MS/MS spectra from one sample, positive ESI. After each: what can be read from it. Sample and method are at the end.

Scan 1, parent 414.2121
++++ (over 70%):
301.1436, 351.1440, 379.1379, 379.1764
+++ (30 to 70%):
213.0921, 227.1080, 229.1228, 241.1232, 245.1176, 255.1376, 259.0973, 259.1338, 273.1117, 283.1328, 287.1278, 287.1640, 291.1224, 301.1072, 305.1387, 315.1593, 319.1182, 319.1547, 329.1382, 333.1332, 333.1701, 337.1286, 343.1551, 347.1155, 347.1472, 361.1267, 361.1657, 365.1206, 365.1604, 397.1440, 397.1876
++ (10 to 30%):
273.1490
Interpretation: C20H32NO8+; most likely C20H28O8 as [M+NH4]+. No structure assigned. Retention 6.1 min.

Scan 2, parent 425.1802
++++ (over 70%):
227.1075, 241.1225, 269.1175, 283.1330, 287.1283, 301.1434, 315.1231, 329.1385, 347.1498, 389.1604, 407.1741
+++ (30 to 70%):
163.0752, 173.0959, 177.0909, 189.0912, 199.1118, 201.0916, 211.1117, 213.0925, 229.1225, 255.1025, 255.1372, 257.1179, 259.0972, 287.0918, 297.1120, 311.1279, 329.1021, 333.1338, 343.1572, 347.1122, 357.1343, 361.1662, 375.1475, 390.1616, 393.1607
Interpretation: The ion is C21H29O9+. A better scan would help confirm this. Estimated probability 0.93. Retention 5.6 min.
Peak formulas, by exact mass: 389.1604 C21H25O7+ (loss of 2 H2O) | 357.1343 C20H21O6+ (loss of CH8O3) | 347.1498 C19H23O6+ (loss of C2H6O3) | 347.1122 C18H19O7+ (loss of C3H10O2) | 333.1338 C18H21O6+ (loss of C3H8O3) | 329.1385 C19H21O5+ (loss of C2H8O4) | 329.1021 C18H17O6+ (loss of C3H12O3) | 315.1231 C18H19O5+ | 311.1279 C19H19O4+ | 301.1434 C18H21O4+ | 297.1120 C18H17O4+ | 287.1283 C17H19O4+ | 283.1330 C18H19O3+ | 259.0972 C15H15O4+ | 257.1179 C16H17O3+ | 255.1372 C17H19O2+ | 241.1225 C16H17O2+ | 229.1225 C15H17O2+ | 227.1075 C15H15O2+ | 211.1117 C15H15O+ | 201.0916 C13H13O2+ | 199.1118 C14H15O+ | 189.0912 C12H13O2+ | 177.0909 C11H13O2+ | 173.0959 C12H13O+ | 163.0752 C10H11O2+

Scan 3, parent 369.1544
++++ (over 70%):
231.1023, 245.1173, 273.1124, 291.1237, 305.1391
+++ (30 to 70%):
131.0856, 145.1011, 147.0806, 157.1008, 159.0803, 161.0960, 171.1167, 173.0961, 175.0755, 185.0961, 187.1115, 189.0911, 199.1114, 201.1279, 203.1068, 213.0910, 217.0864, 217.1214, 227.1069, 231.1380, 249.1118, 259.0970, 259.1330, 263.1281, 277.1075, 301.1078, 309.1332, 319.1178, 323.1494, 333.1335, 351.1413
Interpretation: C18H25O8+; most likely C18H24O8 as [M+H]+. No structure assigned. Estimated probability 0.89. Retention 5.7 min.
Peak formulas, by exact mass: 333.1335 C18H21O6+ (loss of 2 H2O) | 323.1494 C17H23O6+ (loss of CH2O2) | 319.1178 C17H19O6+ (loss of CH6O2) | 309.1332 C16H21O6+ (loss of C2H4O2) | 305.1391 C17H21O5+ (loss of CH2O2 + H2O) | 301.1078 C17H17O5+ (loss of CH8O3) | 277.1075 C15H17O5+ (loss of C3H8O3) | 273.1124 C16H17O4+ (loss of C2H8O4) | 263.1281 C15H19O4+ | 259.1330 C16H19O3+ | 259.0970 C15H15O4+ | 249.1118 C14H17O4+ | 245.1173 C15H17O3+ | 231.1380 C15H19O2+ | 231.1023 C14H15O3+ | 227.1069 C15H15O2+ | 217.1214 C14H17O2+ | 217.0864 C13H13O3+ | 203.1068 C13H15O2+ | 201.1279 C14H17O+ | 199.1114 C14H15O+ | 189.0911 C12H13O2+ | 187.1115 C13H15O+ | 185.0961 C13H13O+ | 175.0755 C11H11O2+ | 173.0961 C12H13O+ | 171.1167 C13H15+ | 161.0960 C11H13O+ | 159.0803 C11H11O+ | 157.1008 C12H13+ | 147.0806 C10H11O+ | 145.1011 C11H13+ | 131.0856 C10H11+

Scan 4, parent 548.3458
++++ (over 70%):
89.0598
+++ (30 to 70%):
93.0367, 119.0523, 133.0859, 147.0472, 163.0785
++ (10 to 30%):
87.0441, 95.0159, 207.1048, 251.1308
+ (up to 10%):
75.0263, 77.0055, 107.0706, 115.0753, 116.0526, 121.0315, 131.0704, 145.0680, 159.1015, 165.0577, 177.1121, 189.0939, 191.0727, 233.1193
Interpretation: By mass alone: 159.1015 C8H15O3+, 133.0859 C6H13O3+, 115.0753 C6H11O2+, 89.0598 C4H9O2+, 87.0441 C4H7O2+. Often a marker: 133.0859 (polyethylene glycol unit), 89.0598 (polyethylene glycol unit); isomers are possible. No confident formula. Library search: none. Retention 6.1 min.

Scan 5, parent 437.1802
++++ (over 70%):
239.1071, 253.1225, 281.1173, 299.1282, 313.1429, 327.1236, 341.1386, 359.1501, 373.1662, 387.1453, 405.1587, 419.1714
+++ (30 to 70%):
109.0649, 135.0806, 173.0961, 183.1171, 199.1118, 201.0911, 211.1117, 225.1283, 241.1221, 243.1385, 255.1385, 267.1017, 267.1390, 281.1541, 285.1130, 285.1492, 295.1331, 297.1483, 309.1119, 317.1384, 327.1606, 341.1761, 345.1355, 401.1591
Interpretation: C22H29O9+; most likely C22H28O9 as [M+H]+. No structure assigned. Estimated probability 0.87. Retention 6.1 min.
Peak formulas, by exact mass: 401.1591 C22H25O7+ (loss of 2 H2O) | 341.1386 C20H21O5+ (loss of C2H8O4) | 327.1236 C19H19O5+ | 317.1384 C18H21O5+ | 313.1429 C19H21O4+ | 309.1119 C19H17O4+ | 299.1282 C18H19O4+ | 297.1483 C19H21O3+ | 295.1331 C19H19O3+ | 285.1492 C18H21O3+ | 285.1130 C17H17O4+ | 281.1541 C19H21O2+ | 255.1385 C17H19O2+ | 253.1225 C17H17O2+ | 243.1385 C16H19O2+ | 241.1221 C16H17O2+ | 239.1071 C16H15O2+ | 225.1283 C16H17O+ | 211.1117 C15H15O+ | 201.0911 C13H13O2+ | 199.1118 C14H15O+ | 183.1171 C14H15+ | 173.0961 C12H13O+ | 135.0806 C9H11O+ | 109.0649 C7H9O+

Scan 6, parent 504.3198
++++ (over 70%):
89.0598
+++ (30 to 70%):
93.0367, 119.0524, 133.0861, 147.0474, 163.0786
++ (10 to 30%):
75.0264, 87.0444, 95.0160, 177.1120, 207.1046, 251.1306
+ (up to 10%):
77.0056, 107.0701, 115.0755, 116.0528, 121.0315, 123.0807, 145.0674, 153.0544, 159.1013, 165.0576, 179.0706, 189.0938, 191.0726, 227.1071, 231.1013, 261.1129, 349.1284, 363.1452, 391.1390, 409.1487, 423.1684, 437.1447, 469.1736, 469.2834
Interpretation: By mass alone: 133.0861 C6H13O3+, 115.0755 C6H11O2+, 89.0598 C4H9O2+, 87.0444 C4H7O2+. Often a marker: 133.0861 (polyethylene glycol unit), 89.0598 (polyethylene glycol unit); isomers are possible. No confident formula. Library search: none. Retention 6.0 min.

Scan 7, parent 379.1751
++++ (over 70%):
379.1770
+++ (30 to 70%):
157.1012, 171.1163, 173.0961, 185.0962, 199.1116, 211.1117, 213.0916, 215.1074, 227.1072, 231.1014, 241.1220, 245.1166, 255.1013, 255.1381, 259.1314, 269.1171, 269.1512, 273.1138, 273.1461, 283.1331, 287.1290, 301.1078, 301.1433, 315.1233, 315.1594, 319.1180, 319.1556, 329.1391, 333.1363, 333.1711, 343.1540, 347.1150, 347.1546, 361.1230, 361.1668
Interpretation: C20H27O7+; most likely C20H26O7 as [M+H]+. No structure assigned. Estimated probability 0.93. Retention 5.8 min.
Peak formulas, by exact mass: 379.1770 precursor | 343.1540 C20H23O5+ (loss of 2 H2O) | 329.1391 C19H21O5+ (loss of CH6O2) | 319.1180 C17H19O6+ (loss of C3H8O) | 315.1594 C19H23O4+ (loss of CH2O2 + H2O) | 315.1233 C18H19O5+ (loss of C2H8O2) | 301.1433 C18H21O4+ (loss of C2H6O3) | 301.1078 C17H17O5+ (loss of C3H10O2) | 283.1331 C18H19O3+ (loss of C2H8O4) | 269.1171 C17H17O3+ | 255.1381 C17H19O2+ | 245.1166 C15H17O3+ | 241.1220 C16H17O2+ | 231.1014 C14H15O3+ | 227.1072 C15H15O2+ | 215.1074 C14H15O2+ | 213.0916 C14H13O2+ | 211.1117 C15H15O+ | 199.1116 C14H15O+ | 185.0962 C13H13O+ | 173.0961 C12H13O+ | 171.1163 C13H15+ | 157.1012 C12H13+

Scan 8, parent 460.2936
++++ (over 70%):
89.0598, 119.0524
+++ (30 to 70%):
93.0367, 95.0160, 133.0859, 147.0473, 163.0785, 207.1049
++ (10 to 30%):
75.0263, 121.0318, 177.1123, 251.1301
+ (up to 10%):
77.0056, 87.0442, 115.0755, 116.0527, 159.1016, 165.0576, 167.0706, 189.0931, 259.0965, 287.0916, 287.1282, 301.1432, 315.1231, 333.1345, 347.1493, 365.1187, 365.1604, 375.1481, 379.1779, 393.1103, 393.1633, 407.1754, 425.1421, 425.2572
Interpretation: By mass alone: 167.0706 C9H11O3+, 159.1016 C8H15O3+, 133.0859 C6H13O3+, 115.0755 C6H11O2+, 89.0598 C4H9O2+, 87.0442 C4H7O2+. Often a marker: 133.0859 (polyethylene glycol unit), 89.0598 (polyethylene glycol unit); isomers are possible. No confident formula. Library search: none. Retention 5.9 min.

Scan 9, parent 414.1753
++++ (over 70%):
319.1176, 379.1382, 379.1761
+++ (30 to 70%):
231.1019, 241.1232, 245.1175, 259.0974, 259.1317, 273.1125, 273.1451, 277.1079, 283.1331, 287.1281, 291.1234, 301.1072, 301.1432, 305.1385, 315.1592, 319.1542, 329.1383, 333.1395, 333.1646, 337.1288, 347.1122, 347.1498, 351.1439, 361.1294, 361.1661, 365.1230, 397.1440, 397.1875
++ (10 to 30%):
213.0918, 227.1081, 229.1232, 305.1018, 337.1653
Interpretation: C19H28NO9+; most likely C19H24O9 as [M+NH4]+. No structure assigned. Estimated probability 1.00. Retention 5.9 min.
Peak formulas, by exact mass: 379.1382 C19H23O8+ (loss of H2O + NH3) | 365.1230 C18H21O8+ (loss of CH7NO) | 351.1439 C18H23O7+ (loss of CH5NO2) | 347.1122 C18H19O7+ (loss of CH9NO2) | 337.1653 C18H25O6+ (loss of CH3NO3) | 337.1288 C17H21O7+ (loss of C2H7NO2) | 319.1542 C18H23O5+ (loss of CH5NO4) | 319.1176 C17H19O6+ (loss of C2H9NO3) | 305.1385 C17H21O5+ | 305.1018 C16H17O6+ | 301.1432 C18H21O4+ | 301.1072 C17H17O5+ | 291.1234 C16H19O5+ | 287.1281 C17H19O4+ | 283.1331 C18H19O3+ | 277.1079 C15H17O5+ | 273.1125 C16H17O4+ | 245.1175 C15H17O3+ | 241.1232 C16H17O2+ | 231.1019 C14H15O3+ | 229.1232 C15H17O2+ | 213.0918 C14H13O2+

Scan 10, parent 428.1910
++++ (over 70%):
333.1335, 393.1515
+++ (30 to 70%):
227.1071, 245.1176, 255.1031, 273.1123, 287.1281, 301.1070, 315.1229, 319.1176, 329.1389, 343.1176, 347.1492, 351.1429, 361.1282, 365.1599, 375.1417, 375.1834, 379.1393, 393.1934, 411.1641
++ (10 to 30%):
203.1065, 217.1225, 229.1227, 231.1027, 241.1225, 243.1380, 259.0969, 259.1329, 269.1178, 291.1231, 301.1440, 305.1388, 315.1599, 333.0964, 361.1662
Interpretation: C20H30NO9+; most likely C20H26O9 as [M+NH4]+. No structure assigned. Estimated probability 0.96. Retention 5.9 min.
Peak formulas, by exact mass: 411.1641 C20H27O9+ (loss of NH3) | 379.1393 C19H23O8+ (loss of CH7NO) | 365.1599 C19H25O7+ (loss of CH5NO2) | 361.1282 C19H21O7+ (loss of CH9NO2) | 351.1429 C18H23O7+ (loss of C2H7NO2) | 347.1492 C19H23O6+ (loss of CH7NO3) | 343.1176 C19H19O6+ (loss of CH11NO3) | 333.1335 C18H21O6+ (loss of C2H9NO3) | 333.0964 C17H17O7+ (loss of C3H13NO2) | 329.1389 C19H21O5+ (loss of CH9NO4) | 319.1176 C17H19O6+ | 315.1599 C19H23O4+ | 315.1229 C18H19O5+ | 305.1388 C17H21O5+ | 301.1440 C18H21O4+ | 301.1070 C17H17O5+ | 291.1231 C16H19O5+ | 287.1281 C17H19O4+ | 269.1178 C17H17O3+ | 259.1329 C16H19O3+ | 245.1176 C15H17O3+ | 243.1380 C16H19O2+ | 229.1227 C15H17O2+ | 227.1071 C15H15O2+ | 217.1225 C14H17O2+ | 203.1065 C13H15O2+

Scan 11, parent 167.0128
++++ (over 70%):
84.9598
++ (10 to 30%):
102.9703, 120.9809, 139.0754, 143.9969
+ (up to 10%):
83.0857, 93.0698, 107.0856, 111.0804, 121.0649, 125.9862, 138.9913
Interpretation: Reads as inorganic or metal-containing ion. Estimated probability 0.80. Retention 6.3 min.

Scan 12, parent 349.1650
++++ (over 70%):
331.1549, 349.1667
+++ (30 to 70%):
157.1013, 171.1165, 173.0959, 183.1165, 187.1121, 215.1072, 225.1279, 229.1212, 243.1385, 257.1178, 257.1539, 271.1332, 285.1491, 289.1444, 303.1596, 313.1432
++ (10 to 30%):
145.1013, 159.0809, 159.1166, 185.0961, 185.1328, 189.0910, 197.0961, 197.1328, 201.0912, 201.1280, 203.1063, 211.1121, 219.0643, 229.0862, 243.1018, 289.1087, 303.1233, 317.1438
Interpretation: Neutral losses: H2O to 331.1549, 2 H2O to 313.1432, CH2O2 to 303.1596, CH2O2 + H2O to 285.1491. Candidate ion formulas, none certain: C19H25O6+, score 0.89. Top candidate: [M+H]+ of C19H24O6. Under C19H25O6+: peaks explained: 331.1549 C19H23O5+, 313.1432 C19H21O4+, 303.1596 C18H23O4+, 303.1233 C17H19O5+, 289.1444 C17H21O4+, 285.1491 C18H21O3+, 271.1332 C17H19O3+, 257.1539 C17H21O2+, 257.1178 C16H17O3+, 243.1385 C16H19O2+, 243.1018 C15H15O3+, 229.0862 C14H13O3+, 225.1279 C16H17O+, 219.0643 C12H11O4+, 215.1072 C14H15O2+, 211.1121 C15H15O+, 203.1063 C13H15O2+, 201.1280 C14H17O+, 201.0912 C13H13O2+, 197.1328 C15H17+, 197.0961 C14H13O+, 189.0910 C12H13O2+, 187.1121 C13H15O+, 185.1328 C14H17+, 185.0961 C13H13O+, 183.1165 C14H15+, 173.0959 C12H13O+, 171.1165 C13H15+, 159.1166 C12H15+, 159.0809 C11H11O+, 157.1013 C12H13+, 145.1013 C11H13+. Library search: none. Retention 6.1 min.

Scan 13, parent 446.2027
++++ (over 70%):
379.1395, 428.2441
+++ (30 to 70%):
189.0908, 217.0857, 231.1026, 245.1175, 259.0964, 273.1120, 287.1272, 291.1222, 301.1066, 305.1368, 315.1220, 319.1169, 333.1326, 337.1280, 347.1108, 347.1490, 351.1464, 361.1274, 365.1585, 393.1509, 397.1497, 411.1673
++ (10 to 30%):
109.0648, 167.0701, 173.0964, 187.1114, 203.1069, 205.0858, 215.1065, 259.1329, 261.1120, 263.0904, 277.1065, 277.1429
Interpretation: C20H32NO10+; most likely C20H28O10 as [M+NH4]+. No structure assigned. Estimated probability 0.88. Retention 6.0 min.
Peak formulas, by exact mass: 397.1497 C19H25O9+ (loss of CH7NO) | 379.1395 C19H23O8+ (loss of CH9NO2) | 365.1585 C19H25O7+ (loss of CH7NO3) | 361.1274 C19H21O7+ (loss of CH11NO3) | 347.1490 C19H23O6+ (loss of CH9NO4) | 337.1280 C17H21O7+ | 333.1326 C18H21O6+ | 319.1169 C17H19O6+ | 315.1220 C18H19O5+ | 301.1066 C17H17O5+ | 287.1272 C17H19O4+ | 277.1429 C16H21O4+ | 245.1175 C15H17O3+ | 217.0857 C13H13O3+ | 215.1065 C14H15O2+ | 205.0858 C12H13O3+ | 203.1069 C13H15O2+ | 189.0908 C12H13O2+ | 187.1114 C13H15O+ | 173.0964 C12H13O+ | 167.0701 C9H11O3+ | 109.0648 C7H9O+

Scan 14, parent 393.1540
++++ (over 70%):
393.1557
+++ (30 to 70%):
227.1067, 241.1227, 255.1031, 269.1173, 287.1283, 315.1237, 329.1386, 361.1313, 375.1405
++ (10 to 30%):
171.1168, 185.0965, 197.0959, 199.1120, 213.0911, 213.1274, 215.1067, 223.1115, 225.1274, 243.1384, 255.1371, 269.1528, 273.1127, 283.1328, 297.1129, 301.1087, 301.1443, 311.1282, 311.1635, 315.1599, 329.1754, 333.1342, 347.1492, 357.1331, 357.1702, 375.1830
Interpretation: C20H25O8+; most likely C20H24O8 as [M+H]+. No structure assigned. Estimated probability 0.90. Retention 5.6 min.
Peak formulas, by exact mass: 393.1557 precursor | 357.1331 C20H21O6+ (loss of 2 H2O) | 347.1492 C19H23O6+ (loss of CH2O2) | 333.1342 C18H21O6+ (loss of C2H4O2) | 329.1386 C19H21O5+ (loss of CH2O2 + H2O) | 315.1599 C19H23O4+ (loss of CH2O4) | 311.1282 C19H19O4+ (loss of CH6O4) | 301.1443 C18H21O4+ (loss of C2H4O4) | 297.1129 C18H17O4+ (loss of C2H8O4) | 287.1283 C17H19O4+ | 283.1328 C18H19O3+ | 273.1127 C16H17O4+ | 269.1528 C18H21O2+ | 269.1173 C17H17O3+ | 255.1371 C17H19O2+ | 243.1384 C16H19O2+ | 241.1227 C16H17O2+ | 227.1067 C15H15O2+ | 225.1274 C16H17O+ | 223.1115 C16H15O+ | 215.1067 C14H15O2+ | 213.1274 C15H17O+ | 213.0911 C14H13O2+ | 199.1120 C14H15O+ | 197.0959 C14H13O+ | 185.0965 C13H13O+ | 171.1168 C13H15+

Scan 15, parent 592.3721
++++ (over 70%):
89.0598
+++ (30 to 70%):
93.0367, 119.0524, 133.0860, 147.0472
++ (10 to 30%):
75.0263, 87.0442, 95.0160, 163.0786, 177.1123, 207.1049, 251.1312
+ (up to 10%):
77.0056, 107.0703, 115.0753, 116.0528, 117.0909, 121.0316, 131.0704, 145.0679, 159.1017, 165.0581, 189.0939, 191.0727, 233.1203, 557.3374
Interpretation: By mass alone: 159.1017 C8H15O3+, 133.0860 C6H13O3+, 115.0753 C6H11O2+, 89.0598 C4H9O2+, 87.0442 C4H7O2+. Often a marker: 133.0860 (polyethylene glycol unit), 89.0598 (polyethylene glycol unit); isomers are possible. No confident formula. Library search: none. Retention 6.2 min.

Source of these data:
Source given for the study: environmental samples
Instrument: Q Exactive
Sample: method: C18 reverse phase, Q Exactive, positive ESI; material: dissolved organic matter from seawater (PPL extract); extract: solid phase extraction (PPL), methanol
Project: Lab ETNP 2017 and 2018
MassIVE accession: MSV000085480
